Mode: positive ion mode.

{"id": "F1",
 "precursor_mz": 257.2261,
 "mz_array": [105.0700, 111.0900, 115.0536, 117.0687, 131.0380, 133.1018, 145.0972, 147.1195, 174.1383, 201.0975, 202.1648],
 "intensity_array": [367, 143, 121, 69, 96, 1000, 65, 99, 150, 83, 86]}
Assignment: Tentative composition C19H29+. May be an in-source fragment. Retention time: 422 s.

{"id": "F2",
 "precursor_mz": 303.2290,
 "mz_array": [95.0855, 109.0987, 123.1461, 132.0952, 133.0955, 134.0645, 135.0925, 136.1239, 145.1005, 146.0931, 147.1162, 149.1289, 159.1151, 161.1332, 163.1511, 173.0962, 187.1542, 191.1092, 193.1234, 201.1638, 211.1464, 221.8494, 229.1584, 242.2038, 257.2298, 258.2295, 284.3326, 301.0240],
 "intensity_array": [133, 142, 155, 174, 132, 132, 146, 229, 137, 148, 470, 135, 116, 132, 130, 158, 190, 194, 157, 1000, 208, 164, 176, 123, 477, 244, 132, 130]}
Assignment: Composition C20H31O2+; not identified further. A better scan would help confirm this. Much of the strong signal is not assigned to this ion. Retention time: 425 s.

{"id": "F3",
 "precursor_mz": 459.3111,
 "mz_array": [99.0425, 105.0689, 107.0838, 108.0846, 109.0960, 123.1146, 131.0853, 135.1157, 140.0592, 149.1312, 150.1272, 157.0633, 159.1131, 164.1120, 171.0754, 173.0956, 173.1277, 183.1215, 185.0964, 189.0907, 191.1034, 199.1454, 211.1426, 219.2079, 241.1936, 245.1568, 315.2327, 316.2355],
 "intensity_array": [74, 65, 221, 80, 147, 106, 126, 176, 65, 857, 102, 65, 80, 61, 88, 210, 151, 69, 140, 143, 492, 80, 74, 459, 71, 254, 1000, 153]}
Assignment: Tentative composition C28H43O5+. A better scan would help confirm this. Retention time: 439 s.

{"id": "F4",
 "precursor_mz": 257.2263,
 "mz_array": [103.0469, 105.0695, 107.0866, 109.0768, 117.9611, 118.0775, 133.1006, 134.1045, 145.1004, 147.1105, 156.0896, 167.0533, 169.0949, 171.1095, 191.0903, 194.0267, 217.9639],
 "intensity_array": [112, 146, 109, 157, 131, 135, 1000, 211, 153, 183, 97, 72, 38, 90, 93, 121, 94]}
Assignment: Tentative composition C19H29+. May be an in-source fragment. Retention time: 416 s.

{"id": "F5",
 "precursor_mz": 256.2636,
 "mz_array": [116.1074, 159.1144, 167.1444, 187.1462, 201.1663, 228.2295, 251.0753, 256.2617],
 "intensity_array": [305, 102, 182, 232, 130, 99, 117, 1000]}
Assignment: Tentative composition C16H34NO+. Retention time: 432 s.

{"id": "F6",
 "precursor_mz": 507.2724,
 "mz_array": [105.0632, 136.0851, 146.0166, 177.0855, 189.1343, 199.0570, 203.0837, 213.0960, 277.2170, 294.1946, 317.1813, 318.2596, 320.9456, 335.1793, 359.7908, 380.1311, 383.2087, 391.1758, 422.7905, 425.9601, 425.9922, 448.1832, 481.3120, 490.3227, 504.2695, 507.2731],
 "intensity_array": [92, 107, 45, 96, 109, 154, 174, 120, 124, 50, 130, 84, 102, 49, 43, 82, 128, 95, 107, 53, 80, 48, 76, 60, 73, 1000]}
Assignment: Tentative composition C29H40NaO6+. Another ion of the same compound would help confirm this. Retention time: 425 s.

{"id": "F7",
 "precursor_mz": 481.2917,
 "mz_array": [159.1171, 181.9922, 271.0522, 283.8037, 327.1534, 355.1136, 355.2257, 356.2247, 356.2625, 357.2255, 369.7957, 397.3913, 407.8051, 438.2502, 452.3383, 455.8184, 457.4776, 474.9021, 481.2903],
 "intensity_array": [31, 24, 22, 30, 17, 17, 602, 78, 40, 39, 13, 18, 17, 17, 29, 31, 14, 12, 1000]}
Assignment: Ion C28H42NaO5+, likely [M+Na]+ of C28H42O5; structure open. Class: Prenol lipids. A better scan would help confirm this. Retention time: 440 s.
Chance of each structure for C28H42O5 [M+Na]+: Chaxine B, CC(C)C(C)C=CC(C)C1CCC2C(=CC(=O)OC3(C)CCC(O)CC3=O)C(=O)CCC21C: 0.29; CC(C)C(C)C=CC(C)C1CCC2C(=CC(=O)OC3CCC(C)(O)C(=O)C3)C(=O)CCC21C: 0.04; not listed: 0.67

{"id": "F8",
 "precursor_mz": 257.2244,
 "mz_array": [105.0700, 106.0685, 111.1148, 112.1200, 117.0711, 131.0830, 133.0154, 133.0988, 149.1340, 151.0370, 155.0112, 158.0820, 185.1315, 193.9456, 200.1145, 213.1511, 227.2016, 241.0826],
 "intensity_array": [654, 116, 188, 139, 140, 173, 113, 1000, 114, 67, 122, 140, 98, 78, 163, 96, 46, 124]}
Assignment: Small ions: 105.0700 C8H9+. Retention time: 415 s.

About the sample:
Sample origin: Trachymyrmex septentrionalis fungus garden (with Leucoagaricus fungus)
Instrument: maXis
Health: healthy
Latitude and longitude as deposited: 33.08 N, 81.77 W
Method: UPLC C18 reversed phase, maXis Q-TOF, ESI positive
Extract: dichloromethane-methanol 2:1
Setting: Georgia (colony collection site)
Material: fungus garden
Study: Fungus-growing T. septentrionalis Gardens Extracts LC-MS/MS
Tags: Trachymyrmex septentrionalis
Accession: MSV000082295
